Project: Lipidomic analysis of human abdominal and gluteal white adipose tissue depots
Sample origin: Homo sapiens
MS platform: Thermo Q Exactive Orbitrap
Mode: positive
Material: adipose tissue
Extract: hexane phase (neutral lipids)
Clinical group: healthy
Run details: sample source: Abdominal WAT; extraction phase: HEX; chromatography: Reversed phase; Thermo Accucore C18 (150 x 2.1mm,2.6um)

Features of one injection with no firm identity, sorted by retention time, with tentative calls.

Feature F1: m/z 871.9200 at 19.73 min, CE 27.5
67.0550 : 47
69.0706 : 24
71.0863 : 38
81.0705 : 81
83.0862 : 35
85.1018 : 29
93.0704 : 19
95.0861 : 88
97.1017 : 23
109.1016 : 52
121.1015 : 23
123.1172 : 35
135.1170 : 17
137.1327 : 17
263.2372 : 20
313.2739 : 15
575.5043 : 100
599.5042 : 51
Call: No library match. No confident formula. Low-mass fragments fit 137.1327 C10H17+, 109.1016 C8H13+, 97.1017 C7H13+, 95.0861 C7H11+, 93.0704 C7H9+, 85.1018 C6H13+, 83.0862 C6H11+, 81.0705 C6H9+, 71.0863 C5H11+, 69.0706 C5H9+, 67.0550 C5H7+. The spectrum may be mixed.

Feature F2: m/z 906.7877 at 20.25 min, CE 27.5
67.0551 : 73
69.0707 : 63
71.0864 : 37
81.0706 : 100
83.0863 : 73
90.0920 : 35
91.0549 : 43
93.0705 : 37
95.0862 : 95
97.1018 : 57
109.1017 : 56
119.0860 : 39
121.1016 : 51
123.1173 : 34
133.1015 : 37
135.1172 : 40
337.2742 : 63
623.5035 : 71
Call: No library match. No confident formula. Low-mass fragments fit 133.1015 C10H13+, 119.0860 C9H11+, 109.1017 C8H13+, 97.1018 C7H13+, 95.0862 C7H11+, 93.0705 C7H9+, 91.0549 C7H7+, 90.0920 C4H12NO+, 83.0863 C6H11+, 81.0706 C6H9+, 71.0864 C5H11+, 69.0707 C5H9+, 67.0551 C5H7+. Commonly read as 91.0549 (benzyl or tropylium), though other structures fit.

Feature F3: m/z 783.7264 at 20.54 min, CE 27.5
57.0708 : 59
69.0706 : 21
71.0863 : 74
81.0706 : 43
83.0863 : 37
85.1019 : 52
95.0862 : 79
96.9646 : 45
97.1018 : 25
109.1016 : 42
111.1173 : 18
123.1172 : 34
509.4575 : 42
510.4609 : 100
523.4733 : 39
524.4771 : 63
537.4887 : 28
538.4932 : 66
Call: The ion is C48H96NO6+. Class: Glycerolipids. The selected precursor is its M+1 isotope peak. (p = 0.97)

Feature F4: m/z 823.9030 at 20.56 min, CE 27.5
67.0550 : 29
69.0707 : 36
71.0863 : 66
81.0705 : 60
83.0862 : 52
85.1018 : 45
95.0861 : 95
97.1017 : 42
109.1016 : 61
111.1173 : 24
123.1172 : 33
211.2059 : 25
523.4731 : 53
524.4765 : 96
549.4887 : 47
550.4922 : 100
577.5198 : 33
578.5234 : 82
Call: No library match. No confident formula. Low-mass fragments fit 111.1173 C8H15+, 109.1016 C8H13+, 97.1017 C7H13+, 95.0861 C7H11+, 85.1018 C6H13+, 83.0862 C6H11+, 81.0705 C6H9+, 71.0863 C5H11+, 69.0707 C5H9+, 67.0550 C5H7+. The spectrum may be mixed.

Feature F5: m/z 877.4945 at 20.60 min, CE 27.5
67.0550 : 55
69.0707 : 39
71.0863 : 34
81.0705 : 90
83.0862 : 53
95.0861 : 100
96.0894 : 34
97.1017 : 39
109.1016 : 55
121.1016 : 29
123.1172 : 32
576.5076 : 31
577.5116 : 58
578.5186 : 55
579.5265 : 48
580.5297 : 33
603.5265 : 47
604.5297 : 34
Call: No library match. No confident formula. Low-mass fragments fit 109.1016 C8H13+, 97.1017 C7H13+, 95.0861 C7H11+, 83.0862 C6H11+, 81.0705 C6H9+, 71.0863 C5H11+, 69.0707 C5H9+, 67.0550 C5H7+. The spectrum may be mixed.

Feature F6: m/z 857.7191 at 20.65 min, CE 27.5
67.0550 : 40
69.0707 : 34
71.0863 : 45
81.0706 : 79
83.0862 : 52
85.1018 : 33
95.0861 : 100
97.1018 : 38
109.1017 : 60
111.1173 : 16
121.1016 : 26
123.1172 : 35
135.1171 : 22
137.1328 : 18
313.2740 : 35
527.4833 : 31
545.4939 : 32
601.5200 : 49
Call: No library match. No confident formula. Low-mass fragments fit 137.1328 C10H17+, 111.1173 C8H15+, 109.1017 C8H13+, 97.1018 C7H13+, 95.0861 C7H11+, 85.1018 C6H13+, 83.0862 C6H11+, 81.0706 C6H9+, 71.0863 C5H11+, 69.0707 C5H9+, 67.0550 C5H7+. The spectrum may be mixed.

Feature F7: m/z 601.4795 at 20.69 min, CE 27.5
55.0551 : 13 (C4H7+)
57.0707 : 14 (C4H9+)
67.0550 : 69 (C5H7+)
69.0706 : 49 (C5H9+)
79.0549 : 12 (C6H7+)
81.0705 : 98 (C6H9+)
83.0861 : 49 (C6H11+)
93.0704 : 23 (C7H9+)
95.0860 : 100 (C7H11+)
97.1016 : 36 (C7H13+)
107.0859 : 21 (C8H11+)
109.1015 : 55 (C8H13+)
111.1172 : 15 (C8H15+)
121.1014 : 40
123.1171 : 28
135.1170 : 32
137.1326 : 13 (C10H17+)
149.1326 : 17
Call: Tentative composition C36H66NaO5+. The spectrum may be mixed.

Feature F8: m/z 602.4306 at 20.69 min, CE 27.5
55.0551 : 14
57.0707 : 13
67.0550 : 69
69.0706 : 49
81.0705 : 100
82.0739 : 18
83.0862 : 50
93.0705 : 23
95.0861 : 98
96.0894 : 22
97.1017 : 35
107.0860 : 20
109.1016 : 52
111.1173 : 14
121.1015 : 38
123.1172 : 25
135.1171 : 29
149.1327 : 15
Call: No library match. No confident formula. Low-mass fragments fit 111.1173 C8H15+, 109.1016 C8H13+, 107.0860 C8H11+, 97.1017 C7H13+, 95.0861 C7H11+, 93.0705 C7H9+, 83.0862 C6H11+, 81.0705 C6H9+, 69.0706 C5H9+, 67.0550 C5H7+, 57.0707 C4H9+, 55.0551 C4H7+. The spectrum may be mixed.

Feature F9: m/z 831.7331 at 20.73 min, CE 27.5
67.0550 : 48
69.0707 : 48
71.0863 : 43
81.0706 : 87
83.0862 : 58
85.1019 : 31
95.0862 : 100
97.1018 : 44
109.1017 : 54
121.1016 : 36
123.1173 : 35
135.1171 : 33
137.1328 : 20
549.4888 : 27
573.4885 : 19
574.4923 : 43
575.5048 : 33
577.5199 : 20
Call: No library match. No confident formula. Low-mass fragments fit 137.1328 C10H17+, 109.1017 C8H13+, 97.1018 C7H13+, 95.0862 C7H11+, 85.1019 C6H13+, 83.0862 C6H11+, 81.0706 C6H9+, 71.0863 C5H11+, 69.0707 C5H9+, 67.0550 C5H7+.

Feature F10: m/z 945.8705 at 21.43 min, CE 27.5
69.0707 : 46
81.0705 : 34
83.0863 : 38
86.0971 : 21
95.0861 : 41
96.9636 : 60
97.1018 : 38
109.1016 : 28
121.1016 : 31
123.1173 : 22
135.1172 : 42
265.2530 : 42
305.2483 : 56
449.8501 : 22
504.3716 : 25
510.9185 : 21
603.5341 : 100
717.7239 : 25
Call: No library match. No confident formula. Low-mass fragments fit 109.1016 C8H13+, 97.1018 C7H13+, 95.0861 C7H11+, 86.0971 C5H12N+, 83.0863 C6H11+, 81.0705 C6H9+, 69.0707 C5H9+. Commonly read as 86.0971 (leucine or isoleucine immonium), though other structures fit.

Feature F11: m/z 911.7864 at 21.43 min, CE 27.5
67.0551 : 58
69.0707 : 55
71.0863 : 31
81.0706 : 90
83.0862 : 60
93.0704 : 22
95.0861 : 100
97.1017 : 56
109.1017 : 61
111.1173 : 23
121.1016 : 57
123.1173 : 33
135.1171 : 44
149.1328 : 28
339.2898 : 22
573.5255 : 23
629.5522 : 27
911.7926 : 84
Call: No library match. No confident formula. Low-mass fragments fit 111.1173 C8H15+, 109.1017 C8H13+, 97.1017 C7H13+, 95.0861 C7H11+, 93.0704 C7H9+, 83.0862 C6H11+, 81.0706 C6H9+, 71.0863 C5H11+, 69.0707 C5H9+, 67.0551 C5H7+.

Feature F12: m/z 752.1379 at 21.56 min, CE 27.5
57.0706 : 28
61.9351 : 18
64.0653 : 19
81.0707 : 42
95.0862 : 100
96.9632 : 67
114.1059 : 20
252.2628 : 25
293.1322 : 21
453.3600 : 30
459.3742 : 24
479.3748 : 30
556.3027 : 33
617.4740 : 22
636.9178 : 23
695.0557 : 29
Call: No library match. No confident formula. Low-mass fragments fit 95.0862 C7H11+, 81.0707 C6H9+, 57.0706 C4H9+.

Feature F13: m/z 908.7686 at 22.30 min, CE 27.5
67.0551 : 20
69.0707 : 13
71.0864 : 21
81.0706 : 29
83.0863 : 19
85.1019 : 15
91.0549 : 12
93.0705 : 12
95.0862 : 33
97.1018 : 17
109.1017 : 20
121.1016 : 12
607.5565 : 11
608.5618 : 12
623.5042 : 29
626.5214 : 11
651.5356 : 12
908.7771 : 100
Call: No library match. No confident formula. Low-mass fragments fit 109.1017 C8H13+, 97.1018 C7H13+, 95.0862 C7H11+, 93.0705 C7H9+, 91.0549 C7H7+, 85.1019 C6H13+, 83.0863 C6H11+, 81.0706 C6H9+, 71.0864 C5H11+, 69.0707 C5H9+, 67.0551 C5H7+. Commonly read as 91.0549 (benzyl or tropylium), though other structures fit.

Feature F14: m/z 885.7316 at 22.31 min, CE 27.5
67.0550 : 28 (C5H7+)
69.0707 : 22 (C5H9+)
71.0863 : 100 (C5H11+)
81.0706 : 47 (C6H9+)
83.0862 : 33 (C6H11+)
85.1019 : 79 (C6H13+)
91.0549 : 15 (C7H7+)
93.0705 : 20 (C7H9+)
95.0862 : 54 (C7H11+)
97.1018 : 21 (C7H13+)
105.0704 : 16 (C8H9+)
109.1017 : 31 (C8H13+)
119.0860 : 18 (C9H11+)
121.1016 : 22
135.1171 : 19
261.2218 : 18 (C18H29O+)
627.5358 : 24
628.5391 : 59
Call: Tentative composition C54H102KO6+.

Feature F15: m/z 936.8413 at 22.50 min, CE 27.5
67.0551 : 29 (C5H7+)
69.0707 : 31 (C5H9+)
71.0863 : 100 (C5H11+)
81.0706 : 44 (C6H9+)
83.0862 : 39 (C6H11+)
85.1018 : 82 (C6H13+)
95.0861 : 54 (C7H11+)
97.1017 : 32 (C7H13+)
109.1016 : 30 (C8H13+)
121.1015 : 28
135.1171 : 28
604.5388 : 39
625.5176 : 27
626.5209 : 51
631.5667 : 27
632.5700 : 64
653.5486 : 36
654.5520 : 80
Call: Tentative composition C61H110NO5+. This ion alone may not settle the call. (p = 0.72) The spectrum may be mixed.

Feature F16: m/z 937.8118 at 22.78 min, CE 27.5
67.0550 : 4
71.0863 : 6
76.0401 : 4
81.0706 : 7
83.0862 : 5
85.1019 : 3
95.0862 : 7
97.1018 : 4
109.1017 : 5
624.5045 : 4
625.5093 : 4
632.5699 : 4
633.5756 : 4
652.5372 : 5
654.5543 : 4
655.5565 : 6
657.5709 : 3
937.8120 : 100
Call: Tentative composition C59H108NaO6+. The selected precursor is its M+2 isotope peak.

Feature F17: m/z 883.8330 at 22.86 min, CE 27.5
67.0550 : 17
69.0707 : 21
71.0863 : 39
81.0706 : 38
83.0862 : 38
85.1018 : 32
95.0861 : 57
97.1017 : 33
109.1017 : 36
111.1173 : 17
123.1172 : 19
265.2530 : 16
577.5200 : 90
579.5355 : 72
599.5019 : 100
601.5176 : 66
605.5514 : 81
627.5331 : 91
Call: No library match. No confident formula. Low-mass fragments fit 111.1173 C8H15+, 109.1017 C8H13+, 97.1017 C7H13+, 95.0861 C7H11+, 85.1018 C6H13+, 83.0862 C6H11+, 81.0706 C6H9+, 71.0863 C5H11+, 69.0707 C5H9+, 67.0550 C5H7+. The spectrum may be mixed.

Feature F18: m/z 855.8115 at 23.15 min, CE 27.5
69.0707 : 18 (C5H9+)
71.0863 : 71 (C5H11+)
72.0897 : 19
81.0706 : 44 (C6H9+)
83.0862 : 40 (C6H11+)
85.1018 : 50 (C6H13+)
95.0861 : 69 (C7H11+)
96.0895 : 26
97.1018 : 33 (C7H13+)
109.1017 : 40 (C8H13+)
110.1050 : 19
123.1172 : 24
552.5079 : 40
553.5110 : 68
554.5140 : 50
580.5391 : 49
581.5422 : 100
582.5453 : 81
Call: Tentative composition C52H107N2O6+. This ion alone may not settle the call. (p = 0.89)

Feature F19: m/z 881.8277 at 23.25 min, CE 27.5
69.0707 : 39 (C5H9+)
71.0863 : 73 (C5H11+)
81.0706 : 73 (C6H9+)
83.0862 : 66 (C6H11+)
85.1019 : 53 (C6H13+)
95.0861 : 99 (C7H11+)
96.0895 : 36
97.1018 : 60 (C7H13+)
109.1017 : 62 (C8H13+)
123.1172 : 32
578.5235 : 48
579.5272 : 94
580.5335 : 100 (C36H70NO4+)
581.5424 : 82
582.5454 : 57
606.5546 : 35
607.5580 : 83
608.5612 : 72
Call: Tentative composition C54H109N2O6+. This ion alone may not settle the call. (p = 0.82)

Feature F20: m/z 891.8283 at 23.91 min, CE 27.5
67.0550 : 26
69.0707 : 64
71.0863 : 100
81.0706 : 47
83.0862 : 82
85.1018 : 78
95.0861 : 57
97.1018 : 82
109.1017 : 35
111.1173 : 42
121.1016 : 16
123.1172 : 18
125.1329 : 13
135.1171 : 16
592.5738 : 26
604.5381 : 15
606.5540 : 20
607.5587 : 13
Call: Tentative composition C57H109O6+. The spectrum may be mixed.

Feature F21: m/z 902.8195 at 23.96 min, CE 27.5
67.0551 : 15 (C5H7+)
69.0707 : 18 (C5H9+)
71.0863 : 6 (C5H11+)
81.0706 : 26 (C6H9+)
83.0862 : 23 (C6H11+)
95.0861 : 32 (C7H11+)
97.1018 : 19 (C7H13+)
109.1017 : 20 (C8H13+)
111.1173 : 10 (C8H15+)
121.1016 : 18
123.1172 : 9
135.1171 : 18
149.1328 : 9
247.2424 : 8 (C18H31+)
265.2530 : 23 (C18H33O+)
601.5198 : 8 (C37H70NaO4+)
603.5359 : 100 (C37H72NaO4+)
605.5503 : 9 (C37H74NaO4+)
Call: Tentative composition C55H109NNaO6+. This ion alone may not settle the call. (p = 0.84)

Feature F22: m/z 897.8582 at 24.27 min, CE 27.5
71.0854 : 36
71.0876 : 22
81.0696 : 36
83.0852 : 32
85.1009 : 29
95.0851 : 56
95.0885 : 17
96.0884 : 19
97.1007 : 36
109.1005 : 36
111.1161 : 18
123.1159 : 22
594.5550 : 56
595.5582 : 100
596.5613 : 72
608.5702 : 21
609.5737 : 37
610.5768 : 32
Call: The ion is C55H113N2O6+. This ion alone may not settle the call.

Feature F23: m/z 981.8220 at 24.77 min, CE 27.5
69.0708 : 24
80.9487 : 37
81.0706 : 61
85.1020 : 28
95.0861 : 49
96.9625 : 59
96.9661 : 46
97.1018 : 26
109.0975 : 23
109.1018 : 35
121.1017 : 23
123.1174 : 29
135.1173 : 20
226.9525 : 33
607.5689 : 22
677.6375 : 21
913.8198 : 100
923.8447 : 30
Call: Tentative composition C61H114KO6+. This ion alone may not settle the call.

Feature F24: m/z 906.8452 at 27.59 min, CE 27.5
67.0551 : 25 (C5H7+)
69.0707 : 27 (C5H9+)
71.0864 : 36 (C5H11+)
81.0706 : 47 (C6H9+)
83.0863 : 37 (C6H11+)
85.1019 : 23 (C6H13+)
95.0862 : 64 (C7H11+)
97.1018 : 34 (C7H13+)
109.1017 : 40 (C8H13+)
111.1173 : 19 (C8H15+)
121.1016 : 20
123.1172 : 22
135.1171 : 23
604.5389 : 24
605.5506 : 100
606.5542 : 30
607.5629 : 62
624.5042 : 18
Call: The ion is C57H112NO6+. Class: Glycerolipids. (p = 1.00)
